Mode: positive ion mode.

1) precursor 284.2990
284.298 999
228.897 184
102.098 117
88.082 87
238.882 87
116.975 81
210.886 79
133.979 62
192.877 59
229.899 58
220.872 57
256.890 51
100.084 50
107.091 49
Reads as inorganic or metal-containing ion. Estimated probability 0.80. Retention 447 s.

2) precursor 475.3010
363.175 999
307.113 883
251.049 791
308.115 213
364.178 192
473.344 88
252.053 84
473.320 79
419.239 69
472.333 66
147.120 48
Peaks explained: 363.175 C20H28O4P+, 307.113 C16H20O4P+. C28H44O4P+; most likely C28H43O4P as [M+H]+. No structure assigned. Class: Organic phosphoric acids and derivatives. Estimated probability 0.90. Retention 463 s.
Candidates for C28H43O4P [M+H]+, with the chance of each: bis(2,4-ditert-butylphenyl) hydrogen phosphate, CC(C)(C)c1ccc(OP(=O)(O)Oc2ccc(C(C)(C)C)cc2C(C)(C)C)c(C(C)(C)C)c1: 0.30; bis(2,6-ditert-butylphenyl) hydrogen phosphate, CC(C)(C)c1cccc(C(C)(C)C)c1OP(=O)(O)Oc1c(C(C)(C)C)cccc1C(C)(C)C: 0.07; CC(C)(C)CC(C)(C)c1ccc(OP(=O)(O)Oc2ccc(C(C)(C)CC(C)(C)C)cc2)cc1: 0.04; bis(3,5-ditert-butylphenyl) hydrogen phosphate, CC(C)(C)c1cc(OP(=O)(O)Oc2cc(C(C)(C)C)cc(C(C)(C)C)c2)cc(C(C)(C)C)c1: 0.03; other: 0.56

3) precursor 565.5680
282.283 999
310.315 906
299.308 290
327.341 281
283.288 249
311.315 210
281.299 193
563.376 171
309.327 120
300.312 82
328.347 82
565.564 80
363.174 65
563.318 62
Tentative composition C36H73N2O2+. The call may need more than this one scan. Much of the strong signal is not assigned to this ion. Retention 501 s.

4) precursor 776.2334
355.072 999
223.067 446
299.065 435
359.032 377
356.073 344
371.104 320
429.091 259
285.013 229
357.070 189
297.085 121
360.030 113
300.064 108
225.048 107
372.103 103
Reads as siloxane background ion. Estimated probability 0.95. Retention 509 s.

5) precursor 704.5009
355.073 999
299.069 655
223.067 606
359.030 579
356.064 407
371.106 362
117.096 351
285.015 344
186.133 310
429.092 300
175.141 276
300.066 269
Reads as siloxane background ion. This scan alone may not settle the call. Estimated probability 0.91. Retention 513 s.

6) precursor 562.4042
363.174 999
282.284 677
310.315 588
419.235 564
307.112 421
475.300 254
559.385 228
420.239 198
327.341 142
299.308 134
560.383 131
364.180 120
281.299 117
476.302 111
Fragment formulas: 475.300 C28H44O4P+, 419.235 C24H36O4P+, 363.174 C20H28O4P+. Tentative composition C33H57NO4P+. Retention 498 s.

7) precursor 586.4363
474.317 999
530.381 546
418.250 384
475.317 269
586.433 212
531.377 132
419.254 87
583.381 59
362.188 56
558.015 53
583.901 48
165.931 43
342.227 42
Peaks explained: 530.381 C32H53NO3P+, 474.317 C28H45NO3P+, 418.250 C24H37NO3P+, 362.188 C20H29NO3P+. C36H61NO3P+; most likely C36H60NO3P as [M+H]+. No structure assigned. Class: Benzene and substituted derivatives. Estimated probability 0.81. Retention 555 s.
Candidates for C36H60NO3P [M+H]+, with the chance of each: CCCCN(CCCC)P(=O)(Oc1ccc(C(C)(C)C)cc1C(C)(C)C)Oc1ccc(C(C)(C)C)cc1C(C)(C)C (in silico): 0.11; CC(C)(C)c1cc(C(C)(C)C)c(OP(N)(=O)Oc2c(C(C)(C)C)cc(C(C)(C)C)cc2C(C)(C)C)c(C(C)(C)C)c1 (in silico): 0.03; other: 0.86

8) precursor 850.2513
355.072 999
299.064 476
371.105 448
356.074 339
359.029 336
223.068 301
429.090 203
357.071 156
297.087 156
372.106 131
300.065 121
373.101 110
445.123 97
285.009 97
Reads as siloxane background ion. Estimated probability 0.95. Retention 539 s.

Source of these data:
Organism or sample type: Staphylococcus aureus
Instrument: maXis
Preparation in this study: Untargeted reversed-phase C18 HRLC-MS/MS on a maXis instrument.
Method: RP-C18 untargeted LC-MS/MS, maXis
Medium: RPMI
Dataset: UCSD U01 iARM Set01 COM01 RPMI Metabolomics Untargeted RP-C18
